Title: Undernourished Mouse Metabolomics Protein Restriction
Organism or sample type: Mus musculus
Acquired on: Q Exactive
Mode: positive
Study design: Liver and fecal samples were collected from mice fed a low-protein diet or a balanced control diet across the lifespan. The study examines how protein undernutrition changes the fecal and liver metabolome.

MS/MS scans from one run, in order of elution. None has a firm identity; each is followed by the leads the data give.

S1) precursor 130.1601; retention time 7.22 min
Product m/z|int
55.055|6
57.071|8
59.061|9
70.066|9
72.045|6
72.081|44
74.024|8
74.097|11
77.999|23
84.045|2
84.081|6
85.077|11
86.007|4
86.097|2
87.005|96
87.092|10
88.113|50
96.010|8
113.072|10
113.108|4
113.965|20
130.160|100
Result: The ion is C8H20N+.

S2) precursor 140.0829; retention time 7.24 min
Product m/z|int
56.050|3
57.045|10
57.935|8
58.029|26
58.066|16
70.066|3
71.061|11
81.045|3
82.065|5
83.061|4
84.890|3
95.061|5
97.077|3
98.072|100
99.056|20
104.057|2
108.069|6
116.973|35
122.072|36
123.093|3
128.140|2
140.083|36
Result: C6H10N3O+; most likely C6H9N3O as [M+H]+. No structure assigned.
Peak assignments: m/z 140.083 precursor | m/z 122.072 C6H8N3+ (H2O lost) | m/z 99.056 C4H7N2O+ (C2H3N lost) | m/z 98.072 C4H8N3+ (C2H2O lost) | m/z 95.061 C5H7N2+ (CH3NO lost) | m/z 82.065 C5H8N+ (CH2N2O lost) | m/z 71.061 C3H7N2+ (C3H3NO lost) | m/z 58.066 C3H8N+ (C3H2N2O lost) | m/z 58.029 C2H4NO+ (C4H6N2 lost) | m/z 57.045 C2H5N2+ (C4H5NO lost)

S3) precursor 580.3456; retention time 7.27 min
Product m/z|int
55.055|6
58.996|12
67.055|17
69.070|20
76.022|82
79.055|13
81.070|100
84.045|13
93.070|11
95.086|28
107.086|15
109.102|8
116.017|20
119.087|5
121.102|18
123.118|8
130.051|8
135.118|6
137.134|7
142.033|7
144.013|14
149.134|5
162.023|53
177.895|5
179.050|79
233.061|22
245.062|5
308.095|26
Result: Best ion formula, uncertain: C30H50N3O6S+. Likely class: Carboxylic acids and derivatives.
Peak assignments: m/z 245.062 C17H9O2+ | m/z 162.023 C5H8NO3S+ | m/z 149.134 C11H17+ | m/z 144.013 C5H6NO2S+ | m/z 142.033 C6H8NOS+ | m/z 137.134 C10H17+ | m/z 135.118 C10H15+ | m/z 130.051 C5H8NO3+ | m/z 123.118 C9H15+ | m/z 121.102 C9H13+ | m/z 119.087 C9H11+ | m/z 116.017 C4H6NOS+ | m/z 109.102 C8H13+ | m/z 107.086 C8H11+ | m/z 95.086 C7H11+ | m/z 93.070 C7H9+ | m/z 84.045 C4H6NO+ | m/z 81.070 C6H9+ | m/z 79.055 C6H7+ | m/z 76.022 C2H6NS+ | m/z 69.070 C5H9+ | m/z 67.055 C5H7+ | m/z 58.996 C2H3S+ | m/z 55.055 C4H7+

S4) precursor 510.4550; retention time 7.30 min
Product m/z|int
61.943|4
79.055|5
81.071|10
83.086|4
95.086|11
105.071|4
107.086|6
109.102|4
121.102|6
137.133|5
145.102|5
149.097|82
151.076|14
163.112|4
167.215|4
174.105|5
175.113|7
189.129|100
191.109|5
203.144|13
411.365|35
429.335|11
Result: Formula candidates: C31H60NO4+ (92% of fragment height). If C31H60NO4+: fragment formulas: 411.365 C29H47O+, 203.144 C14H19O+, 189.129 C13H17O+, 175.113 C12H15O+, 163.112 C11H15O+, 151.076 C9H11O2+, 149.097 C10H13O+, 145.102 C11H13+, 137.133 C10H17+, 121.102 C9H13+, 107.086 C8H11+, 105.071 C8H9+, 95.086 C7H11+, 83.086 C6H11+, 81.071 C6H9+, 79.055 C6H7+.

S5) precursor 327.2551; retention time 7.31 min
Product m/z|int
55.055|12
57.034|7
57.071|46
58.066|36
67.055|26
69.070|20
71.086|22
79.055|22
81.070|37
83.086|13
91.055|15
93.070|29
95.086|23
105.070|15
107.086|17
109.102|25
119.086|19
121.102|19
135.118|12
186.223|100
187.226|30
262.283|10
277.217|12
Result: C19H35O4+; most likely C19H34O4 as [M+H]+. No structure assigned.
Peak assignments: m/z 277.217 C18H29O2+ (CH6O2 lost) | m/z 135.118 C10H15+ | m/z 121.102 C9H13+ | m/z 119.086 C9H11+ | m/z 109.102 C8H13+ | m/z 107.086 C8H11+ | m/z 105.070 C8H9+ | m/z 95.086 C7H11+ | m/z 93.070 C7H9+ | m/z 91.055 C7H7+ | m/z 83.086 C6H11+ | m/z 81.070 C6H9+ | m/z 79.055 C6H7+ | m/z 71.086 C5H11+ | m/z 69.070 C5H9+ | m/z 67.055 C5H7+ | m/z 57.071 C4H9+ | m/z 57.034 C3H5O+ | m/z 55.055 C4H7+

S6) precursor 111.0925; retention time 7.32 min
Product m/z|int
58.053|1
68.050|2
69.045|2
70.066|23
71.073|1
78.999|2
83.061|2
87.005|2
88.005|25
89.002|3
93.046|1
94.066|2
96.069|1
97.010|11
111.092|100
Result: The ion is C6H11N2+.

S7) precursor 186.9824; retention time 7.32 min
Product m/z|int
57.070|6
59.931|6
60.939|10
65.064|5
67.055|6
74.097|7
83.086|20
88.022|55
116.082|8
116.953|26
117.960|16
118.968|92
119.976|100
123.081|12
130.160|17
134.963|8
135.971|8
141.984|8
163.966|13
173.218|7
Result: Likely inorganic or metal-containing ion.

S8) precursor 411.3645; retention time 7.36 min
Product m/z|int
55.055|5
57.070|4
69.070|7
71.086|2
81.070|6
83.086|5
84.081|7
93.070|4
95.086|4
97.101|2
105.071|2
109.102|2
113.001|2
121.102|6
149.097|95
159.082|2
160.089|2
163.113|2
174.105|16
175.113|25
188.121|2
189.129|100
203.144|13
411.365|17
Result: Tentatively CC(C)=CCCC(C)CCCC(C)=CCCC1(C)CCc2cc(C)c(C)c(C)c2O1 or a related isomer (C29H46O, [M+H]+). Likely class: Prenol lipids.
Peak assignments: m/z 411.365 precursor | m/z 203.144 C14H19O+ | m/z 189.129 C13H17O+ | m/z 175.113 C12H15O+ | m/z 174.105 C12H14O+• | m/z 149.097 C10H13O+ | m/z 121.102 C9H13+ | m/z 93.070 C7H9+ | m/z 83.086 C6H11+ | m/z 81.070 C6H9+ | m/z 69.070 C5H9+ | m/z 55.055 C4H7+
Candidates, with the chance of each: CC(C)=CCCC(C)CCCC(C)=CCCC1(C)CCc2cc(C)c(C)c(C)c2O1 as [M+H]+: 9% | CC(C)=CCCC(C)CCCC(C)CCCC1(C)CCc2c(C)c(O)c(C)c(C)c2O1 as [M+H-H2O]+: 6% | CC(C)=CCCC(C)CCCC(C)=CCCC1(C)CCc2c(C)cc(C)c(C)c2O1 as [M+H]+ (in silico): 3% | none of these: 82%

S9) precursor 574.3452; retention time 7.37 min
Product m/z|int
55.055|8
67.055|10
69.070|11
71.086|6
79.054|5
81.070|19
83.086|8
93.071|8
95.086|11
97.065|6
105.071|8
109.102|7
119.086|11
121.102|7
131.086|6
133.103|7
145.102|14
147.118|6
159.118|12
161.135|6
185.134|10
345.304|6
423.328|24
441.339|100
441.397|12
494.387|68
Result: Losses from the precursor: SO3 to 494.387. Low-mass fragments fit 159.118 C12H15+, 147.118 C11H15+, 145.102 C11H13+, 133.103 C10H13+, 131.086 C10H11+, 121.102 C9H13+, 119.086 C9H11+, 109.102 C8H13+, 105.071 C8H9+, 95.086 C7H11+, 93.071 C7H9+, 83.086 C6H11+, 81.070 C6H9+, 79.054 C6H7+, 71.086 C5H11+, 69.070 C5H9+, 67.055 C5H7+, 55.055 C4H7+. Formula candidates: C29H54NO6P2+ (100% of fragment height).

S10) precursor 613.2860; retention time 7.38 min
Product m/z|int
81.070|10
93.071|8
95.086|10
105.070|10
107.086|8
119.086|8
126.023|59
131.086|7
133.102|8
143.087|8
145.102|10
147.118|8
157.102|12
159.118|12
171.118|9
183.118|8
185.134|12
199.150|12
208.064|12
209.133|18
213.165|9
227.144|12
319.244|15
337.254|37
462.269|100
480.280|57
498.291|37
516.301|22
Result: Tentatively 3-Sulfocholyltaurine, CC(CCC(=O)NCCS(=O)(=O)O)C1CCC2C3C(O)CC4CC(OS(=O)(=O)O)CCC4(C)C3CC(O)C12C or a related isomer (C26H45NO10S2, [M+NH4]+). Likely class: Steroids and steroid derivatives.
Peak assignments: m/z 516.301 C26H46NO7S+ (H3NO3S lost) | m/z 227.144 C16H19O+ | m/z 213.165 C16H21+ | m/z 199.150 C15H19+ | m/z 185.134 C14H17+ | m/z 183.118 C14H15+ | m/z 171.118 C13H15+ | m/z 159.118 C12H15+ | m/z 157.102 C12H13+ | m/z 147.118 C11H15+ | m/z 145.102 C11H13+ | m/z 143.087 C11H11+ | m/z 133.102 C10H13+ | m/z 131.086 C10H11+ | m/z 126.023 C2H8NO3S+ | m/z 119.086 C9H11+ | m/z 107.086 C8H11+ | m/z 105.070 C8H9+ | m/z 95.086 C7H11+ | m/z 93.071 C7H9+ | m/z 81.070 C6H9+
Candidates for C26H45NO10S2 [M+NH4]+, with the chance of each: 3-Sulfocholyltaurine, CC(CCC(=O)NCCS(=O)(=O)O)C1CCC2C3C(O)CC4CC(OS(=O)(=O)O)CCC4(C)C3CC(O)C12C: 26% | CC(CCC(=O)NCCS(=O)(=O)O)C1CCC2C3C(OS(=O)(=O)O)CC4CC(O)CCC4(C)C3CC(O)C12C: 16% | none of these: 58%

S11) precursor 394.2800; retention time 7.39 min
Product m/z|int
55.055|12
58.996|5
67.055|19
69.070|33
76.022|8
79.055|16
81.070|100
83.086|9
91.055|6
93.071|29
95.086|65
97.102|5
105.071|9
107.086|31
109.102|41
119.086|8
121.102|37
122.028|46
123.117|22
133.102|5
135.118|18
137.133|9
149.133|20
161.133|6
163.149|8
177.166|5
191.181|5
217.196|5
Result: Tentatively S-geranylgeranyl-cysteine, CC(C)=CCCC(C)=CCCC(C)=CCCC(C)=CCSCC(N)C(=O)O (C23H39NO2S, [M+H]+). Likely class: Prenol lipids.
Peak assignments: m/z 217.196 C16H25+ | m/z 191.181 C14H23+ | m/z 177.166 C13H21+ | m/z 163.149 C12H19+ | m/z 161.133 C12H17+ | m/z 149.133 C11H17+ | m/z 137.133 C10H17+ | m/z 135.118 C10H15+ | m/z 133.102 C10H13+ | m/z 123.117 C9H15+ | m/z 122.028 C3H8NO2S+ | m/z 121.102 C9H13+ | m/z 119.086 C9H11+ | m/z 109.102 C8H13+ | m/z 107.086 C8H11+ | m/z 105.071 C8H9+ | m/z 97.102 C7H13+ | m/z 95.086 C7H11+ | m/z 93.071 C7H9+ | m/z 91.055 C7H7+ | m/z 83.086 C6H11+ | m/z 81.070 C6H9+ | m/z 79.055 C6H7+ | m/z 76.022 C2H6NS+ | m/z 69.070 C5H9+ | m/z 67.055 C5H7+ | m/z 58.996 C2H3S+ | m/z 55.055 C4H7+
Candidates for C23H39NO2S [M+H]+, with the chance of each: S-geranylgeranyl-cysteine, CC(C)=CCCC(C)=CCCC(C)=CCCC(C)=CCSCC(N)C(=O)O: 59% | CC(C)=CCCC(C)=CCC(C=C(C)CCC=C(C)C)SCC(N)C(=O)O: 6% | CC(C)=CCCC(C)=CCCC(C)=CCCC(C)=CCNC(CS)C(=O)O: 5% | CC(C)=CCCC(C)=CCCC(C)=CCCC(C)=CCOC(=O)C(N)CS: 3% | none of these: 27%

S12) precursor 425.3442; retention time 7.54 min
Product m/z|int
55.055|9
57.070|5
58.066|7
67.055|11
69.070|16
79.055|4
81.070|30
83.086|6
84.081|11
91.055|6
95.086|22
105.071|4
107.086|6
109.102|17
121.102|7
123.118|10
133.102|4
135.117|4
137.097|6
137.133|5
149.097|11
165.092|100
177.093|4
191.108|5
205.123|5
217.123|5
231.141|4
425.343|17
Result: Low-mass fragments fit 149.097 C10H13O+, 137.133 C10H17+, 137.097 C9H13O+, 123.118 C9H15+, 121.102 C9H13+, 109.102 C8H13+, 107.086 C8H11+, 95.086 C7H11+, 91.055 C7H7+, 84.081 C5H10N+, 83.086 C6H11+, 81.070 C6H9+, 69.070 C5H9+, 67.055 C5H7+, 58.066 C3H8N+, 55.055 C4H7+.

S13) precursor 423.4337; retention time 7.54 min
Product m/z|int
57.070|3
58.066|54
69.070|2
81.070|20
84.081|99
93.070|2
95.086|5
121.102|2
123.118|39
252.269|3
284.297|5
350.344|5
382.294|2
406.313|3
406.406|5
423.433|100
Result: Likely N-(2,2,6,6-tetramethylpiperidin-4-yl)octadecanamide, CCCCCCCCCCCCCCCCCC(=O)NC1CC(C)(C)NC(C)(C)C1 or a close isomer (C27H54N2O, [M+H]+). Likely class: Fatty Acyls.
Peak assignments: m/z 423.433 precursor | m/z 406.406 C27H52NO+ (NH3 lost) | m/z 350.344 C23H44NO+ (C4H11N lost) | m/z 284.297 C18H38NO+ | m/z 123.118 C9H15+ | m/z 95.086 C7H11+ | m/z 84.081 C5H10N+ | m/z 81.070 C6H9+ | m/z 58.066 C3H8N+
Candidates for C27H54N2O [M+H]+, with the chance of each: N-(2,2,6,6-tetramethylpiperidin-4-yl)octadecanamide, CCCCCCCCCCCCCCCCCC(=O)NC1CC(C)(C)NC(C)(C)C1: 78% | none of these: 22%

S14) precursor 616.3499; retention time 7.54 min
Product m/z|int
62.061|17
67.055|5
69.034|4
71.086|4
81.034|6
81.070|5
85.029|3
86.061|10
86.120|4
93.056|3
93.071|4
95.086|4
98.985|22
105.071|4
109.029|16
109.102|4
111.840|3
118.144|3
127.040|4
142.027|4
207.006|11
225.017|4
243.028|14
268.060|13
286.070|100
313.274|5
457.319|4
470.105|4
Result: C27H55NO12P+; most likely C27H54NO12P as [M+H]+. No structure assigned.
Peak assignments: m/z 457.319 C25H45O7+ | m/z 313.274 C19H37O3+ | m/z 286.070 C8H17NO8P+ | m/z 268.060 C8H15NO7P+ | m/z 243.028 C6H12O8P+ | m/z 225.017 C6H10O7P+ | m/z 207.006 C6H8O6P+ | m/z 142.027 C2H9NO4P+ | m/z 109.029 C6H5O2+ | m/z 98.985 H4O4P+ | m/z 93.071 C7H9+ | m/z 86.061 C4H8NO+ | m/z 81.070 C6H9+ | m/z 81.034 C5H5O+ | m/z 67.055 C5H7+ | m/z 62.061 C2H8NO+
Candidates for C27H54NO12P [M+H]+, with the chance of each: CCCCCCCCCCCCCCCC(=O)OCC(O)COC1OC(COP(=O)(O)OCCN)C(O)C(O)C1O (in silico): 17% | none of these: 83%

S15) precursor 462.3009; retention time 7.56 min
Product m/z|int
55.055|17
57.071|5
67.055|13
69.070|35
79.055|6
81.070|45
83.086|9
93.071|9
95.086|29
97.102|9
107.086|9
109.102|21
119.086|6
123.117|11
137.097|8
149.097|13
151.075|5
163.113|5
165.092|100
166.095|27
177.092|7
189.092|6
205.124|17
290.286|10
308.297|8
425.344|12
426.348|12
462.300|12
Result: Best ion formula, uncertain: C23H45NO6P+. This ion alone may not settle the call.
Peak assignments: m/z 462.300 precursor | m/z 308.297 C20H38NO+ | m/z 290.286 C20H36N+ | m/z 205.124 C13H17O2+ | m/z 189.092 C12H13O2+ | m/z 177.092 C11H13O2+ | m/z 165.092 C10H13O2+ | m/z 163.113 C11H15O+ | m/z 151.075 C9H11O2+ | m/z 149.097 C10H13O+ | m/z 137.097 C9H13O+ | m/z 123.117 C9H15+ | m/z 119.086 C9H11+ | m/z 109.102 C8H13+ | m/z 107.086 C8H11+ | m/z 97.102 C7H13+ | m/z 95.086 C7H11+ | m/z 93.071 C7H9+ | m/z 83.086 C6H11+ | m/z 81.070 C6H9+ | m/z 79.055 C6H7+ | m/z 69.070 C5H9+ | m/z 67.055 C5H7+ | m/z 57.071 C4H9+ | m/z 55.055 C4H7+
